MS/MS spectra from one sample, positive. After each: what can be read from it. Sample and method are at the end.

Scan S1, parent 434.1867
434.189 100 C17H32N5O4S2+ precursor
169.097 44 C8H13N2O2+
72.081 36 C4H10N+
201.070 26
127.087 16 C6H11N2O+
323.157 13 C12H27N4O2S2+
70.065 10 C4H8N+
416.178 7 C17H30N5O3S2+ loss of H2O
86.096 7 C5H12N+
137.046 6
306.130 6 C12H24N3O2S2+
183.113 5 C9H15N2O2+
257.197 5 C12H25N4O2+
240.170 5 C12H22N3O2+
Identity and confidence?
Ion C17H32N5O4S2+, likely [M+H]+ of C17H31N5O4S2; structure open. Likely class: Carboxylic acids and derivatives. Estimated probability 0.86. Elutes at 0.5 min.

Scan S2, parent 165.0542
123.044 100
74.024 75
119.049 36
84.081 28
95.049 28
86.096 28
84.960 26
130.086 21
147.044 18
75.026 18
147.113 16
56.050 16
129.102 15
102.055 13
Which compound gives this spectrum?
Precursor loses H2O to 147.044, C2H2O to 123.044, CH2O2 to 119.049. Small ions: 102.055 C4H8NO2+, 86.096 C5H12N+, 56.050 C3H6N+. No confident formula. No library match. Elutes at 0.4 min.

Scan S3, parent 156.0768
110.071 100 C5H8N3+ histidine immonium
156.077 19 C6H10N3O2+ precursor
72.081 16 C4H10N+ loss of C2N2O2
84.960 10
95.060 8 C5H7N2+ loss of CH3NO2
84.081 7 C5H10N+ loss of CN2O2
86.096 7
111.075 6
70.065 6 C4H8N+ loss of C2H2N2O2
129.102 4
84.044 4
56.965 4
113.035 4
83.060 3
Which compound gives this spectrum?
[M+H]+ of C6H9N3O2, probably histidine, NC(Cc1c[nH]cn1)C(=O)O. Likely class: Carboxylic acids and derivatives. Estimated probability 0.78. Elutes at 0.4 min.
Chance of each structure for C6H9N3O2 [M+H]+: histidine, NC(Cc1c[nH]cn1)C(=O)O: 78% | not listed: 22%

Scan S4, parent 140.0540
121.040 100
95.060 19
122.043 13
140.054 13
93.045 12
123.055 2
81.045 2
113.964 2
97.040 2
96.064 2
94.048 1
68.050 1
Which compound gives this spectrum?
[M+H]+ of C6H6N2O2; best candidate, uncertain: Urocanic acid, O=C(O)C=Cc1cnc[nH]1. The selected precursor is its M+1 isotope peak. Estimated probability 0.63. Elutes at 0.4 min.

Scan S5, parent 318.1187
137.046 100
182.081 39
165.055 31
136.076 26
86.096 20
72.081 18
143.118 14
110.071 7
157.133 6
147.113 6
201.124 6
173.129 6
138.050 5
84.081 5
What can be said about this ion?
Small ions: 86.096 C5H12N+, 72.081 C4H10N+. No confident formula. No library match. Elutes at 0.4 min.

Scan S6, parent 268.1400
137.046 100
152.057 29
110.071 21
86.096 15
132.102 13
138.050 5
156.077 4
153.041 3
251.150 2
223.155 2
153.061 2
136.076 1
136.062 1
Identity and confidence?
Ion formula probably C10H22NO7+. This ion alone may not settle the call. Elutes at 0.4 min.

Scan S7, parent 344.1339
136.062 100
326.123 34 C15H20NO7+ loss of H2O
86.096 21 C5H12N+
308.112 21 C15H18NO6+ loss of 2 H2O
81.034 20 C5H5O+
280.117 17 C14H18NO5+ loss of CH2O2 + H2O
70.065 16 C4H8N+
165.055 15 C9H9O3+
72.081 13 C4H10N+
182.081 13 C9H12NO3+
148.076 11 C9H10NO+
175.119 9
185.165 9
327.126 7
What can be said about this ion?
Composition C15H22NO8+; not identified further. Likely class: Carboxylic acids and derivatives. Estimated probability 0.99. Elutes at 0.5 min.

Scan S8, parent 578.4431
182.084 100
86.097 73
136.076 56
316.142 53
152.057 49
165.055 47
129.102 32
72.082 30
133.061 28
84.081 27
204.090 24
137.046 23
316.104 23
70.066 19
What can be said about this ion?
Small ions: 86.097 C5H12N+, 84.081 C5H10N+, 72.082 C4H10N+, 70.066 C4H8N+. No confident formula. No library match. Elutes at 0.5 min.

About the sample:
Sample origin: Mus musculus
MS platform: Q-Exactive
Preparation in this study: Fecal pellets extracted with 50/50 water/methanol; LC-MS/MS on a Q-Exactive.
Dose: 6 weeks
Setting: In chamber
Extract: 50/50 water/methanol
Material: feces
Medium: high-fat diet
Genotype: LDLR knockout
Latitude and longitude as deposited: 32.84 N, 117.26 W
Time: collection 11
Treatment: intermittent hypoxia (IHH)
Cage: 5
Dataset: Mouse Fecal Metabolites
